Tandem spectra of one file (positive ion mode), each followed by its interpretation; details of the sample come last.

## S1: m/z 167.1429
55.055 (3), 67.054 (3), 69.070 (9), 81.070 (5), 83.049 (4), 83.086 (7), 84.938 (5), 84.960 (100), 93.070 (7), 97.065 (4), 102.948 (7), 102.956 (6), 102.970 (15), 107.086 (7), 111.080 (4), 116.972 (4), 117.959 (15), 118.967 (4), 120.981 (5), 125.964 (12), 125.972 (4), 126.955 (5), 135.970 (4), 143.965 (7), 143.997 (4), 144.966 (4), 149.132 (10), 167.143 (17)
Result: The ion is C11H19O+. Some main peaks are unassigned, so the spectrum may be mixed. Elutes at 7.7 min.

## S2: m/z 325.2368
55.055 (3), 69.070 (3), 71.086 (11, C5H11+), 81.070 (3), 83.085 (3), 97.101 (10, C7H13+), 99.080 (6, C6H11O+), 107.085 (3), 109.101 (4), 125.096 (14, C8H13O+), 177.128 (3), 203.127 (3), 261.894 (4), 275.200 (3), 293.210 (100, C18H29O3+ (CH4O lost)), 294.214 (3), 307.226 (12, C19H31O3+ (H2O lost))
Result: A weak lead: FA 18:3;O2 methyl ester, C19H32O4, [M+H]+. Estimated probability 0.67. Elutes at 7.7 min.

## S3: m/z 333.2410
57.070 (3, C4H9+), 67.054 (3, C5H7+), 69.070 (3, C5H9+), 81.070 (8, C6H9+), 91.054 (5, C7H7+), 95.085 (6, C7H11+), 101.060 (30, C5H9O2+), 105.070 (5, C8H9+), 119.085 (5, C9H11+), 129.054 (27, C6H9O3+), 133.102 (5, C10H13+), 138.820 (3), 180.845 (4), 189.163 (23, C14H21+), 293.175 (4), 301.215 (5), 333.239 (100, precursor)
Result: Ion formula probably C19H34NaO3+. This ion alone may not settle the call. Estimated probability 0.60. Elutes at 7.7 min.

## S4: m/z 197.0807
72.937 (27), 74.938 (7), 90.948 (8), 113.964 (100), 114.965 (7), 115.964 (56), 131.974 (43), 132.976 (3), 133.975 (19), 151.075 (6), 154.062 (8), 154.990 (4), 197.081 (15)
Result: Ion formula probably C10H13O4+. The call may need more than this one scan. Some main peaks are unassigned, so the spectrum may be mixed. Elutes at 7.7 min.

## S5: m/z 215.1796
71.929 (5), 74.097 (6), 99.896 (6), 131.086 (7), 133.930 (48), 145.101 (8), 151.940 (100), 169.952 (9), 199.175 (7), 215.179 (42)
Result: The ion is C16H23+. This scan alone may not settle the call. Some main peaks are unassigned, so the spectrum may be mixed. Elutes at 7.7 min.

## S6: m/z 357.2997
55.055 (32, C4H7+), 57.034 (19, C3H5O+), 57.070 (45, C4H9+), 67.054 (41, C5H7+), 69.070 (69, C5H9+), 71.086 (33, C5H11+), 79.054 (19, C6H7+), 81.070 (69, C6H9+), 83.086 (74, C6H11+), 85.101 (17, C6H13+), 93.070 (39, C7H9+), 95.085 (83, C7H11+), 97.065 (30, C6H9O+), 97.101 (58, C7H13+), 107.085 (45, C8H11+), 109.101 (50, C8H13+), 111.080 (17, C7H11O+), 111.117 (19, C8H15+), 121.101 (100, C9H13+), 123.117 (21, C9H15+), 125.096 (13, C8H13O+), 135.117 (82, C10H15+), 149.133 (41, C11H17+), 163.148 (19, C12H19+), 247.242 (57, C18H31+), 265.252 (52, C18H33O+ (C3H8O3 lost)), 339.289 (28, C21H39O3+ (H2O lost)), 357.299 (11, precursor)
Result: A weak lead: MG 18:1, C21H40O4, [M+H]+. Estimated probability 0.51. Elutes at 7.8 min.

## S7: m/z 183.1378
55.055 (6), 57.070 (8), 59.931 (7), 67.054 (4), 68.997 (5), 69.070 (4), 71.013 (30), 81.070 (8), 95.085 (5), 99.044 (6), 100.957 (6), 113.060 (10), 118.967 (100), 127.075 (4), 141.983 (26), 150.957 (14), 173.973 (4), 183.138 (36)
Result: Ion formula probably C11H19O2+. Some main peaks are unassigned, so the spectrum may be mixed. Elutes at 7.8 min.

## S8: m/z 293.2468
55.055 (6, C4H7+), 67.055 (62, C5H7+), 69.070 (10, C5H9+), 79.054 (10, C6H7+), 81.070 (100, C6H9+), 83.086 (6, C6H11+), 85.065 (5, C5H9O+), 93.070 (16, C7H9+), 95.085 (93, C7H11+), 107.086 (13, C8H11+), 109.101 (46, C8H13+), 121.101 (19, C9H13+), 123.117 (27, C9H15+), 131.085 (12, C10H11+), 135.117 (11, C10H15+), 137.133 (13, C10H17+), 149.096 (5, C10H13O+), 149.132 (6, C11H17+), 151.148 (6, C11H19+), 159.117 (15, C12H15+), 163.112 (5, C11H15O+), 163.148 (5, C12H19+), 165.127 (5, C11H17O+), 173.132 (12), 177.127 (5, C12H17O+), 243.211 (6, C18H27+ (CH6O2 lost)), 275.201 (5), 293.246 (20, precursor)
Result: A weak lead: FA 18:3 methyl ester, C19H32O2, [M+H]+. Estimated probability 0.59. Elutes at 7.8 min.

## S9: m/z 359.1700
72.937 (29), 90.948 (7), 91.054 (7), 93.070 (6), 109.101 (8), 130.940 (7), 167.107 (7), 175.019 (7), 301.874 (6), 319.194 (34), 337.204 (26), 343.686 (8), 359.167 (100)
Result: Low-mass fragments fit 109.101 C8H13+, 93.070 C7H9+, 91.054 C7H7+. Possible markers: 91.054 (benzyl or tropylium). Elutes at 7.8 min.

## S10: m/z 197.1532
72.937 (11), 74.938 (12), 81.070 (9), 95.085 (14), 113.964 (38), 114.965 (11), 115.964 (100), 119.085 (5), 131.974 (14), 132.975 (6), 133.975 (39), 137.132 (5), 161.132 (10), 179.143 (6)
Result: Ion formula probably C12H21O2+. Some main peaks are unassigned, so the spectrum may be mixed. Elutes at 7.8 min.

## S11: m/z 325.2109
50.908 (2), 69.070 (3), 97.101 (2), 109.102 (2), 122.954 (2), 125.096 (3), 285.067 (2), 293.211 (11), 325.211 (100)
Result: Low-mass fragments fit 125.096 C8H13O+, 109.102 C8H13+, 97.101 C7H13+, 69.070 C5H9+. Elutes at 7.8 min.

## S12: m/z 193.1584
58.066 (13), 67.054 (13, C5H7+), 70.942 (10), 70.958 (3), 81.070 (24, C6H9+), 91.054 (8, C7H7+), 93.070 (14, C7H9+), 95.085 (34, C7H11+ (C6H10O lost)), 97.065 (8, C6H9O+ (C7H12 lost)), 105.070 (12, C8H9+ (C5H12O lost)), 107.085 (14, C8H11+ (C5H10O lost)), 109.101 (17, C8H13+ (C5H8O lost)), 111.081 (3, C7H11O+ (C6H10 lost)), 111.968 (33), 119.085 (22, C9H11+ (C4H10O lost)), 121.101 (7, C9H13+ (C4H8O lost)), 123.080 (9, C8H11O+ (C5H10 lost)), 129.979 (15), 133.101 (25, C10H13+ (C3H8O lost)), 135.044 (54), 135.116 (12, C10H15+ (C3H6O lost)), 137.096 (8, C9H13O+ (C4H8 lost)), 146.974 (11), 147.117 (11, C11H15+ (C2H6O lost)), 149.132 (16, C11H17+ (C2H4O lost)), 169.990 (8), 175.148 (67, C13H19+ (H2O lost)), 193.158 (100, precursor)
Result: Ion C13H21O+, likely [M+H]+ of C13H20O; structure open. Estimated probability 0.79. Elutes at 7.9 min.

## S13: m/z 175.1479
81.070 (19, C6H9+ (C7H10 lost)), 91.054 (20, C7H7+ (C6H12 lost)), 92.904 (17), 93.070 (8, C7H9+ (C6H10 lost)), 95.086 (8, C7H11+ (C6H8 lost)), 103.969 (4), 105.070 (30, C8H9+ (C5H10 lost)), 116.972 (5), 119.085 (35, C9H11+ (C4H8 lost)), 132.080 (5), 133.101 (35, C10H13+ (C3H6 lost)), 133.929 (37), 147.117 (19, C11H15+ (C2H4 lost)), 151.940 (78), 169.951 (8), 175.148 (100, precursor)
Result: The ion is C13H19+. Estimated probability 1.00. Elutes at 7.9 min.

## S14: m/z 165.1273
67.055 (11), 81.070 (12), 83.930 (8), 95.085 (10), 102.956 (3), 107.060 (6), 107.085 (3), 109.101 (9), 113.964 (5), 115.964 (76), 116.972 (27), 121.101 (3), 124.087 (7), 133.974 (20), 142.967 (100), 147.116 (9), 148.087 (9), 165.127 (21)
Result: Ion formula probably C11H17O+. Some main peaks are unassigned, so the spectrum may be mixed. Elutes at 7.9 min.

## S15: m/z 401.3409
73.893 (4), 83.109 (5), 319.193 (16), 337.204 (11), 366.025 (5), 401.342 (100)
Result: Ion formula probably C27H45O2+. Elutes at 7.9 min.

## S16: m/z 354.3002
57.070 (8, C4H9+), 60.045 (48, C2H6NO+), 61.011 (11), 67.055 (10, C5H7+), 69.070 (17, C5H9+), 71.086 (8, C5H11+), 75.026 (13), 77.006 (9), 79.021 (15), 81.070 (15, C6H9+), 83.086 (18, C6H11+), 93.037 (15), 95.016 (23), 95.085 (17, C7H11+), 97.101 (15, C7H13+), 109.101 (12, C8H13+), 117.073 (16), 123.116 (8, C9H15+), 131.089 (19), 133.101 (8, C10H13+), 142.159 (16, C9H20N+), 245.226 (11, C18H29+), 263.236 (8, C18H31O+ (C3H9NO2 lost)), 280.263 (10, C18H34NO+ (C3H6O2 lost)), 312.289 (35, C19H38NO2+ (C2H2O lost)), 313.291 (13), 331.301 (8), 354.300 (100, precursor)
Result: Ion C21H40NO3+, likely [M+H]+ of C21H39NO3; structure open. Class: Fatty Acyls. Estimated probability 0.73. Elutes at 8.2 min.
Ranked candidates: methyl 10-acetamido-9-hydroxyoctadecanoate, CCCCCCCCC(NC(C)=O)C(O)CCCCCCCC(=O)OC as [M+H-H2O]+ 0.18; CCCCCCCCC1N=C(C)OC1CCCCCCCC(=O)OC as [M+H]+ 0.08; methyl 8-[(2S,3R)-1-acetyl-3-octylaziridin-2-yl]octanoate, CCCCCCCCC1C(CCCCCCCC(=O)OC)N1C(C)=O as [M+H]+ 0.07; CCCCCCCCC1OC(C)=NC1CCCCCCCC(=O)OC as [M+H]+ 0.06; something else 0.61

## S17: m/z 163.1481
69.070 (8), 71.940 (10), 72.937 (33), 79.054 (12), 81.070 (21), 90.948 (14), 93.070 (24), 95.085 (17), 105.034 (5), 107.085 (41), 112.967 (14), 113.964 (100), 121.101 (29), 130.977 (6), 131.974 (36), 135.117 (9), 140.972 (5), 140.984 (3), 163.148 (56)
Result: The ion is C12H19+. This scan alone may not settle the call. Some main peaks are unassigned, so the spectrum may be mixed. Elutes at 8.3 min.

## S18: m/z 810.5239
86.096 (21, C5H12N+), 125.000 (4, C2H6O4P+), 146.981 (10), 184.073 (100, C5H15NO4P+), 627.464 (3)
Result: Ion C44H77NO10P+, likely [M+H]+ of C44H76NO10P; structure open. Class: Glycerophospholipids. Estimated probability 0.90. Elutes at 8.5 min.
Ranked candidates: CCCCCCCCCCCCCCCC(=O)OCC(COP(=O)([O-])OCC[N+](C)(C)C)OC(=O)CCCC=CCC1C=CC(=O)C1=CC1OC1CCCCC as [M+H]+ 0.04; CCCCCC=CC=CC(=O)CCCCCCCC(=O)OC(COC(=O)CCCCCCCCc1oc(CCC)c(C)c1C)COP(=O)(O)OCC[N+](C)(C)C as [M+H]+ 0.03; CCC=CCC(O)C=CC=CCCCCCCCC(=O)OC(COC(=O)CCCCCCCCc1oc(CCC)c(C)c1C)COP(=O)(O)OCC[N+](C)(C)C as [M+H]+ 0.03; CCC=CCC(O)C=CC=CCCCCCCCC(=O)OCC(COP(=O)(O)OCC[N+](C)(C)C)OC(=O)CCCCCCCCc1oc(CCC)c(C)c1C as [M+H]+ 0.03; something else 0.87

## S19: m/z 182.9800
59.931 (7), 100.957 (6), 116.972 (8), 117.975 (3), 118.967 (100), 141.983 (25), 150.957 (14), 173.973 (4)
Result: Reads as inorganic or metal-containing ion. Estimated probability 0.80. Elutes at 9.2 min.

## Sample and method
Organism: Mus musculus
Instrument: Q Exactive
This injection: method: C18 reverse phase, positive ESI, Q Exactive; material: kidney; extract: methanol-water (1:1); sex: female
Data set: ABX 3D Mouse Plates 17-21
Accession: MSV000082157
